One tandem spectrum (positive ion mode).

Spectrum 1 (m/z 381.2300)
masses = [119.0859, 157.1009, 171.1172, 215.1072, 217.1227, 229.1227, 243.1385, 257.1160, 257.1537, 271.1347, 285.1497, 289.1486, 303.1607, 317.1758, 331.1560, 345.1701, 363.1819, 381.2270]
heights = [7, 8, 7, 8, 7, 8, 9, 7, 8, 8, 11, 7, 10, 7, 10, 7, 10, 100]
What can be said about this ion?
Probably not a sample metabolite as such: calcium adduct ion, CaC18H38O4Na+. Confidence 0.50. It comes off at 7.8 min.

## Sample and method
Source given for the study: environmental samples
Mass spectrometer: Q Exactive
Setting: coral reef, Moorea
Extract: solid-phase extraction (PPL)
Material: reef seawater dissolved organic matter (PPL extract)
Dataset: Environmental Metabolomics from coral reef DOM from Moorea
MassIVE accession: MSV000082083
